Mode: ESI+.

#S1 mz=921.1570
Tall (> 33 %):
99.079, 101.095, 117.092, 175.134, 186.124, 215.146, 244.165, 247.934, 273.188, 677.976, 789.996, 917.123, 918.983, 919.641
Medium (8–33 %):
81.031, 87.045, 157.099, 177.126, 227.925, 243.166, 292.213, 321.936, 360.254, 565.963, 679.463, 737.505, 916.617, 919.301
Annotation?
Small ions: 117.092 C6H13O2+, 87.045 C4H7O2+. No formula scored well. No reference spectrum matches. Elutes at 9.5 min.

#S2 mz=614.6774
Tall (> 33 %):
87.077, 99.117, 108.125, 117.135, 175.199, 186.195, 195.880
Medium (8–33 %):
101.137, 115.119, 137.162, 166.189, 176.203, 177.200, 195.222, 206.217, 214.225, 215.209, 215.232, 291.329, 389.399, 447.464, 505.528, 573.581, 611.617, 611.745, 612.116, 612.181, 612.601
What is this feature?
Small ions: 99.117 C7H15+. No formula scored well. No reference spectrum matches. Elutes at 9.6 min.

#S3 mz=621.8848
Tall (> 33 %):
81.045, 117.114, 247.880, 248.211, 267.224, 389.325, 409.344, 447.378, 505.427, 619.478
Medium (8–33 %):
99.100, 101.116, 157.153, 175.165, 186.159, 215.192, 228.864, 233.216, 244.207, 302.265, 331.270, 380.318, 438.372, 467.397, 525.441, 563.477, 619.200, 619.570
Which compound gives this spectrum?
Small ions: 117.114 C4H13N4+, 81.045 C4H5N2+. No formula scored well. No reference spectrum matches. Elutes at 9.5 min.

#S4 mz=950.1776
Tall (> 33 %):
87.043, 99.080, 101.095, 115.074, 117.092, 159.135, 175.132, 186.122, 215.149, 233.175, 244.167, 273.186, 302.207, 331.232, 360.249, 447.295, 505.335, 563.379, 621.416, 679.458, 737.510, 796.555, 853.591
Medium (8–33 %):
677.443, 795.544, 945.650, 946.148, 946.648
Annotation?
Small ions: 117.092 C6H13O2+. No formula scored well. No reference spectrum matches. Elutes at 9.8 min.

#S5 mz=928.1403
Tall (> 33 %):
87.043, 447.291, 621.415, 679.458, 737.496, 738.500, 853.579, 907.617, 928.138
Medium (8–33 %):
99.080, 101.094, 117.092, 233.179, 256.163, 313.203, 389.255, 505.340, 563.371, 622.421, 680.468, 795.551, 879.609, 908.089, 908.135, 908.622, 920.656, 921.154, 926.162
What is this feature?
Neutral losses: HF to 908.135. Small ions: 117.092 C6H13O2+, 87.043 C4H7O2+. No formula scored well. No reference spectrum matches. Elutes at 9.6 min.

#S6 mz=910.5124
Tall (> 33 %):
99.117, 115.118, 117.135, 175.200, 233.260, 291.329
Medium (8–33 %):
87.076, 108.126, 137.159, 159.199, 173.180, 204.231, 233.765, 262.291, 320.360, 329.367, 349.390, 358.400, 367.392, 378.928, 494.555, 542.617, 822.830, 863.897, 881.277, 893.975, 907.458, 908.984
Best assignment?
Small ions: 99.117 C7H15+. No formula scored well. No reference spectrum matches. Elutes at 9.6 min.

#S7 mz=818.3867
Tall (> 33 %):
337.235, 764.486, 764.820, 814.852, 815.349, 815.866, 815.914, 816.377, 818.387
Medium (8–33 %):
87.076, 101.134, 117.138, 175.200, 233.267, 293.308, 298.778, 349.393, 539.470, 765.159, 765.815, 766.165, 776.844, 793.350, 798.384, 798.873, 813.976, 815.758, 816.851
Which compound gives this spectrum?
Neutral losses: HF to 798.384. Small ions: 117.138 C6H17N2+. No formula scored well. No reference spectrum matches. Elutes at 9.6 min.

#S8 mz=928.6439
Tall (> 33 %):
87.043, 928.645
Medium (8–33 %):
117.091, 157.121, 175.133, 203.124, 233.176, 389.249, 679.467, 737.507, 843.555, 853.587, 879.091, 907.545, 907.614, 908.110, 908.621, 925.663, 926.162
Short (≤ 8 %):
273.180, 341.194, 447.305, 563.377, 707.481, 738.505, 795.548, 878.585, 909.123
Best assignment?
Small ions: 117.091 C6H13O2+, 87.043 C4H7O2+. No formula scored well. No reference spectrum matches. Elutes at 9.7 min.

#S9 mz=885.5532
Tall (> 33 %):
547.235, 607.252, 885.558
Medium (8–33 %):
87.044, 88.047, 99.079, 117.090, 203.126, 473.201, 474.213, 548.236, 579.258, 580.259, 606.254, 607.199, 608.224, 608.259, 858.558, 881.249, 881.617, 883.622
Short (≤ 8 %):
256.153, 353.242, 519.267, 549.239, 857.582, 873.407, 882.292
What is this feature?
Likely formula C55H72N4O6 ([M+H]+, ion C55H73N4O6+). Elutes at 9.5 min.
Peak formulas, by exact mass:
885.558 = C55H73N4O6+ (precursor)
579.258 = C34H35N4O5+
547.235 = C33H31N4O4+
473.201 = C35H25N2+
353.242 = C19H33N2O4+
87.044 = C4H7O2+
Structure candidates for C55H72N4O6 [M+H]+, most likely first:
Pheophytin-b, C=Cc1c(C)c2cc3nc(c4c5[nH]c(cc6nc(cc1[nH]2)C(C=O)=C6CC)c(C)c5C(=O)C4C(=O)OC)C(CCC(=O)OCC=C(C)CCCC(C)CCCC(C)CCCC(C)C)C3C (0.20)
C=CC1=C(C)c2cc3[nH]c(c4c5nc(cc6[nH]c(cc1n2)c(C=O)c6CC)C(C)=C5C(=O)C4C(=O)OC)C(CCC(=O)OCC=C(C)CCCC(C)CCCC(C)CCCC(C)C)C3C (0.07)
C=CC1=C(C)C2=NC1=CC1=NC(=C(CC)C1=CO)C=c1[nH]c3c(c1C)C(=O)C(C(=O)OC)C=3C1=NC(=C2)C(C)C1CCC(=O)OCC=C(C)CCCC(C)CCCC(C)CCCC(C)C (0.03)
CCC1=C(C)c2cc3[nH]c(cc4nc(c5c6[nH]c(cc1n2)c(C)c6C(O)=C5C(=O)OC)C(CCC(=O)OCC=C(C)CCCC(C)CCCC(C)CCCC(C)C)=C4C)c(C)c3C(C)=O (0.03)
something else (0.67)

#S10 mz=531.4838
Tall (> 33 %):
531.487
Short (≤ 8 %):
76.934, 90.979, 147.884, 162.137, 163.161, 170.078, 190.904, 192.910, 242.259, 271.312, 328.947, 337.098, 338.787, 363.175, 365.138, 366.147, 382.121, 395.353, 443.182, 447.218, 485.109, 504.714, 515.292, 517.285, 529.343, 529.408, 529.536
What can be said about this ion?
Composition C32H64N2NaO2+; not identified further. Another ion of the same compound would help confirm this. Elutes at 9.7 min.

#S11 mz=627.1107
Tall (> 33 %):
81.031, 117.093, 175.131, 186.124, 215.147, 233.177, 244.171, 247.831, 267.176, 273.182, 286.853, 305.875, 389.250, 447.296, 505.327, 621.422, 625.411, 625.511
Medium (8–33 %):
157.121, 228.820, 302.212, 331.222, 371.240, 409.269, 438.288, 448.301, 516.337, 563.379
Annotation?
Tentative composition C20H29N4O15P2+. Much of the strong signal is not assigned to this ion. Elutes at 9.5 min.

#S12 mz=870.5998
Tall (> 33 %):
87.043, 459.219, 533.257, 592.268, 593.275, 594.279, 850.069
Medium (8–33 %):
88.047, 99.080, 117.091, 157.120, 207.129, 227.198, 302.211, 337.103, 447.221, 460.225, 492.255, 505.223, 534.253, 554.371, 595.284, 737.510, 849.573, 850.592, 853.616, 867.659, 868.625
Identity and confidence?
Neutral losses: HF to 850.592. Small ions: 87.043 C4H7O2+. No formula scored well. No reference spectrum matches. Elutes at 9.4 min.

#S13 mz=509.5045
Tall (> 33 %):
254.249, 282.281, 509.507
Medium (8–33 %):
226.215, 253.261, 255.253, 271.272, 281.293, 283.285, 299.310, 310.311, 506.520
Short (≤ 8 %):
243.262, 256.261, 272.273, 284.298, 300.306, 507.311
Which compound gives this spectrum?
Tentatively N-[2-(tetradecanoylamino)ethyl]hexadecanamide, CCCCCCCCCCCCCCCC(=O)NCCNC(=O)CCCCCCCCCCCCC or a related isomer (C32H64N2O2, [M+H]+). This scan alone may not settle the call. Elutes at 9.7 min.
Peak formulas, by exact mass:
509.507 = C32H65N2O2+ (precursor)
310.311 = C20H40NO+
282.281 = C18H36NO+
254.249 = C16H32NO+
Structure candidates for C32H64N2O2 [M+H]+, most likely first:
N-[2-(tetradecanoylamino)ethyl]hexadecanamide, CCCCCCCCCCCCCCCC(=O)NCCNC(=O)CCCCCCCCCCCCC (0.60)
something else (0.40)

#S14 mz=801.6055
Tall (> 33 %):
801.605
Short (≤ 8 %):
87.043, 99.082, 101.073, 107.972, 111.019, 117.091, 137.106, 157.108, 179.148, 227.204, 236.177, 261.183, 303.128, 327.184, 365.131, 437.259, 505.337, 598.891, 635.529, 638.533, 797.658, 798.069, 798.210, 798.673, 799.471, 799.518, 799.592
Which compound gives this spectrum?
Small ions: 157.108 C6H13N4O+, 111.019 C4H3N2O2+. No formula scored well. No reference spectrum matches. Elutes at 9.4 min.

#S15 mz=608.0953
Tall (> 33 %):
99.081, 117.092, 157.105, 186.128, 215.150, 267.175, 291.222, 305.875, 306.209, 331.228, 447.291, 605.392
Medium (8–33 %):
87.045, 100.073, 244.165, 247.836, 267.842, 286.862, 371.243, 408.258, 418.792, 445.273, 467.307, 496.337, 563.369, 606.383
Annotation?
Small ions: 117.092 C6H13O2+, 99.081 C6H11O+. No formula scored well. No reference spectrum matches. Elutes at 9.4 min.

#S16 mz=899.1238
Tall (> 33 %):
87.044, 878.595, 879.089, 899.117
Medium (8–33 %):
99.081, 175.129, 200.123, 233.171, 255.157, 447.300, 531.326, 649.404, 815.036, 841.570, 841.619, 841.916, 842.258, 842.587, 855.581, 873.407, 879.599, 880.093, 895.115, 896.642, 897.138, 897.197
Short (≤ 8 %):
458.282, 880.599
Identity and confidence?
Small ions: 99.081 C6H11O+, 87.044 C4H7O2+. No formula scored well. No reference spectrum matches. Elutes at 9.5 min.

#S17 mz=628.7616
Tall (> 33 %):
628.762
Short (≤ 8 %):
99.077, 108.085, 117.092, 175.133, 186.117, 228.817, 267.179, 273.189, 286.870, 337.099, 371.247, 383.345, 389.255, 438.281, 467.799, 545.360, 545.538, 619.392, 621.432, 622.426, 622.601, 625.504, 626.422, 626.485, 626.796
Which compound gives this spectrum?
Reads as inorganic or metal-containing ion. This scan alone may not settle the call. Elutes at 9.5 min.

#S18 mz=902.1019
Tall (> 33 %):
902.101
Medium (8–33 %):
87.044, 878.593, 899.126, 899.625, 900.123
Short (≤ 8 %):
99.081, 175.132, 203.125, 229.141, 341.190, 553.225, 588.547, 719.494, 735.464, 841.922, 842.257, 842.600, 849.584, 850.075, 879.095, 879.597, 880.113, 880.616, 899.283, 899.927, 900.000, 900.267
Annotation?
Small ions: 99.081 C6H11O+, 87.044 C4H7O2+. No formula scored well. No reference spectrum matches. Elutes at 9.5 min.

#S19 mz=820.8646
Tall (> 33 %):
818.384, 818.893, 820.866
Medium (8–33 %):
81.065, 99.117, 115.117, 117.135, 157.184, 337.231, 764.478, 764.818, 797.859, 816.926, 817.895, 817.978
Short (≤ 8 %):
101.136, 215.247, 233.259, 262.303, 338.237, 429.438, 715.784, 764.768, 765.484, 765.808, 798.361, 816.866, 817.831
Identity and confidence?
Small ions: 99.117 C7H15+. No formula scored well. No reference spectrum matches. Elutes at 9.6 min.

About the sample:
Acquired on: maXis
Run details: run type: blank
Project: Danone fermentation study
